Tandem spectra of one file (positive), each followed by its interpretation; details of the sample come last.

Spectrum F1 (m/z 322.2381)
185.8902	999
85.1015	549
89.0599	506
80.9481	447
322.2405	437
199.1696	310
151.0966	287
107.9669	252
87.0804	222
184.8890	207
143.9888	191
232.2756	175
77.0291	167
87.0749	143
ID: Small ions: 89.0599 C4H9O2+, 87.0804 C5H11O+, 85.1015 C6H13+. Retention time: 615 s.

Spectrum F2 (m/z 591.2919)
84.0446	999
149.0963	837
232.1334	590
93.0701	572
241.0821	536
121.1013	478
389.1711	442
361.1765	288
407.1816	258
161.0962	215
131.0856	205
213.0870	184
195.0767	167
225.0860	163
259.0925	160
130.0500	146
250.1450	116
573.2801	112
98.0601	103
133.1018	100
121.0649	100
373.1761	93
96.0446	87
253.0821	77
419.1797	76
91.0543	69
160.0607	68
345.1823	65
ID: Tentative composition C30H43N2O10+. Retention time: 425 s.

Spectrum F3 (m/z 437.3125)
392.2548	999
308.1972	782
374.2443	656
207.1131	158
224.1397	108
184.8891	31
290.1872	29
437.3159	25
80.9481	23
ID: Neutral losses: C2H7N to 392.2548. Tentative composition C23H41N4O4+. Retention time: 595 s.

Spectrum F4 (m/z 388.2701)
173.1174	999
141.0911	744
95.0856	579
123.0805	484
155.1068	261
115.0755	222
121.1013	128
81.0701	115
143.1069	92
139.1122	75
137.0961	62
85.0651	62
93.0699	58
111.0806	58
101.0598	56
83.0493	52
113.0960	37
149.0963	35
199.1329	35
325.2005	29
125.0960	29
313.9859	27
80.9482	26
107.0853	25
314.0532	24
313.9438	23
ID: Tentative composition C20H38NO6+. Retention time: 427 s.

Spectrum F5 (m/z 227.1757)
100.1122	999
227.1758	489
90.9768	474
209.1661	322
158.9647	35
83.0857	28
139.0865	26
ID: Neutral losses: H2O to 209.1661. Tentatively 1,8-diazacyclotetradecane-2,7-dione, O=C1CCCCC(=O)NCCCCCCN1 (C12H22N2O2, [M+H]+). Retention time: 495 s.
Candidates for C12H22N2O2 [M+H]+, with the chance of each: 1,8-diazacyclotetradecane-2,7-dione, O=C1CCCCC(=O)NCCCCCCN1, p=52%; not listed, p=48%

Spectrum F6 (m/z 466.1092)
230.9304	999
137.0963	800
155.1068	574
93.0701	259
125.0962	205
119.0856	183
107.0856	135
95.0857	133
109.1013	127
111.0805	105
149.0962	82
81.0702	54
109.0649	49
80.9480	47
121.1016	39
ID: Small ions: 155.1068 C9H15O2+, 125.0962 C8H13O+, 93.0701 C7H9+. Candidate ion formulas, none certain: C15H26NNaO12P+ 0.26. Retention time: 438 s.

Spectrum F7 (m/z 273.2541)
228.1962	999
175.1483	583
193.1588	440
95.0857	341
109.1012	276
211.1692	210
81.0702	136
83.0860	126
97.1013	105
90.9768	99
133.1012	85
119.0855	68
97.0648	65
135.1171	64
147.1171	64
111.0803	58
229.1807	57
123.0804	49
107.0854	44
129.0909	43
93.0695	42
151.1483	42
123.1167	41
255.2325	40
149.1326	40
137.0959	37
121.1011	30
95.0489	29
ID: Neutral losses: C2H7N to 228.1962. Small ions: 109.1012 C8H13+, 95.0857 C7H11+, 81.0702 C6H9+. Candidate ion formulas, none certain: C15H33N2O2+ 0.13. Retention time: 487 s.

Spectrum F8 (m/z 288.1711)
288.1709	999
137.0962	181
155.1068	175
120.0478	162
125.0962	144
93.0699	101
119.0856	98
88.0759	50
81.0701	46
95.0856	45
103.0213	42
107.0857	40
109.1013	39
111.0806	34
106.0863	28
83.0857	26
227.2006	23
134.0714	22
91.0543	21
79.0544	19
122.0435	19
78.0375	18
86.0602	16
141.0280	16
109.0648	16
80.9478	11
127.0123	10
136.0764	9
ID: Small ions: 155.1068 C9H15O2+, 125.0962 C8H13O+, 93.0699 C7H9+. Retention time: 508 s.

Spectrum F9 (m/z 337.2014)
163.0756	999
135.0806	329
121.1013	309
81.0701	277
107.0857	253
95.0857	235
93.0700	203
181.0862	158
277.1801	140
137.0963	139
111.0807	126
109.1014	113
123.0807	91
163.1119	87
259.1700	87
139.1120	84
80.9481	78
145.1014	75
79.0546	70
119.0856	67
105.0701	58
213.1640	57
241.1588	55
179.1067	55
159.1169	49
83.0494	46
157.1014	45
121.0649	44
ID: Neutral losses: C2H4O2 to 277.1801. Tentative composition C19H29O5+. Retention time: 497 s.

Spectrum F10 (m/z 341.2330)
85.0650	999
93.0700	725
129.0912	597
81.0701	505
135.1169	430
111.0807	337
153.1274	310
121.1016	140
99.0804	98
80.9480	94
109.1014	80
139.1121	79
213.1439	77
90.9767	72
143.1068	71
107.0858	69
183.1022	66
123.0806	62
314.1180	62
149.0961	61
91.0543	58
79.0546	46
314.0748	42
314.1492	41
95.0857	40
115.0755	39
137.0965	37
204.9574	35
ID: Small ions: 129.0912 C7H13O2+, 93.0700 C7H9+, 85.0650 C5H9O+. Candidate ion formulas, none certain: C19H33O5+ 0.57. Retention time: 454 s.

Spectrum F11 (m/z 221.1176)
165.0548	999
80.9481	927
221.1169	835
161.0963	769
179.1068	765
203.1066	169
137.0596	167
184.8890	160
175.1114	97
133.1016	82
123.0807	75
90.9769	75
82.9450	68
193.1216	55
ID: Neutral losses: H2O to 203.1066, C2H2O to 179.1068, C4H8 to 165.0548, C2H4O2 to 161.0963. Likely formula C13H16O3 ([M+H]+, ion C13H17O3+). Retention time: 615 s.

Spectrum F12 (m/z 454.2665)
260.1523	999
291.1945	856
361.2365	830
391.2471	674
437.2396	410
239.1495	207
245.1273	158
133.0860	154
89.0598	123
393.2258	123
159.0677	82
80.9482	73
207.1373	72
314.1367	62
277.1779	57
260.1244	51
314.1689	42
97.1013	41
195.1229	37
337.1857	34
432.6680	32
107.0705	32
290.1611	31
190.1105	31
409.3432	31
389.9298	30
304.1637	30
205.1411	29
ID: Neutral losses: NH3 to 437.2396. Small ions: 133.0860 C6H13O3+, 89.0598 C4H9O2+. Retention time: 579 s.

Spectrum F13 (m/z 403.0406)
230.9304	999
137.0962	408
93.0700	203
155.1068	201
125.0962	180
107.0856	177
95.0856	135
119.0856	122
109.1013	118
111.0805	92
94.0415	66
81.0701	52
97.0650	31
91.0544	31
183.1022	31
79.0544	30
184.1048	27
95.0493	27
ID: Small ions: 155.1068 C9H15O2+, 125.0962 C8H13O+, 93.0700 C7H9+. Candidate ion formulas, none certain: C13H17NaO11P+ 0.14. Retention time: 437 s.

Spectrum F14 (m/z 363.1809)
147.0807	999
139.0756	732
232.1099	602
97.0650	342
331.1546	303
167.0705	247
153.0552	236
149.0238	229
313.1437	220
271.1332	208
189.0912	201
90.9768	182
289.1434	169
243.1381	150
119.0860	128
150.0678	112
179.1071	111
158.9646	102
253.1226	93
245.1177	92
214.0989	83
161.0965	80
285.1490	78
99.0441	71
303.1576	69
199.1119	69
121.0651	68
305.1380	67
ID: Neutral losses: CH4O to 331.1546. Tentative composition C20H27O6+. Retention time: 449 s.

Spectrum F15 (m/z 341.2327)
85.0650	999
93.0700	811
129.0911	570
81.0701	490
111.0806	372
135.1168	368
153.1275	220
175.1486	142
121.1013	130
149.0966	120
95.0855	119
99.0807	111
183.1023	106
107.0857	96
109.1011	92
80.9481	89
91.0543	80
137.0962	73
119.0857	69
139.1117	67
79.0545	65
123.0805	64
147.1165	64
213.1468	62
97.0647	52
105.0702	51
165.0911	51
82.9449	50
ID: Tentative composition C19H33O5+. The call may need more than this one scan. Retention time: 424 s.

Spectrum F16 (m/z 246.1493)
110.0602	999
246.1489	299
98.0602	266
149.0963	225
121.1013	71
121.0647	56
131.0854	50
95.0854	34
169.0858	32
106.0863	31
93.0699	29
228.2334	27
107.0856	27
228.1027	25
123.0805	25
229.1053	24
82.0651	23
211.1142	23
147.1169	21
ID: Tentative composition C15H20NO2+. Retention time: 422 s.

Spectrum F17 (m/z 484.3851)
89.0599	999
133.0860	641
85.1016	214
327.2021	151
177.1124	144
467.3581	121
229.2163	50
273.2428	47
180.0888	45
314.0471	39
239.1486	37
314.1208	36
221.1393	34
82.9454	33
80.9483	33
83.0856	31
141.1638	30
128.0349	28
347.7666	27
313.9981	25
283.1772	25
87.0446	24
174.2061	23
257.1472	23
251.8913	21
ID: Neutral losses: NH3 to 467.3581. Tentatively CCCCCCCCCCOCCOCCOCCOCCOCCOCCOCCO or a related isomer (C24H50O8, [M+NH4]+). Likely class: Organooxygen compounds. Retention time: 610 s.
Candidates for C24H50O8 [M+NH4]+, with the chance of each: CCCCCCCCCCOCCOCCOCCOCCOCCOCCOCCO, p=64%; not listed, p=36%

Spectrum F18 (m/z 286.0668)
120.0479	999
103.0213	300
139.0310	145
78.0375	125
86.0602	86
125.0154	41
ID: Small ions: 86.0602 C4H8NO+. Candidate ion formulas, none certain: C13H17ClNO2S+ 0.29. Retention time: 506 s.

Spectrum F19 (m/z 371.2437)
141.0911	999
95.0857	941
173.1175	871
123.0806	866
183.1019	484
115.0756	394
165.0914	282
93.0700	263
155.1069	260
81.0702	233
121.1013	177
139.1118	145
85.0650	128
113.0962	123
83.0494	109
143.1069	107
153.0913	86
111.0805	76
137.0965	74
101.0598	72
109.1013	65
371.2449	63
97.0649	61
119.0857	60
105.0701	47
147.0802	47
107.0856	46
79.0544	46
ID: Tentative composition C20H35O6+. Retention time: 421 s.

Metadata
Mass spectrometer: Q Exactive
Material: 7'-COOH-L-NGG
Method: Q Exactive
Run type: standard
Title: 220420 PcuspJA EnvMetabOrbi
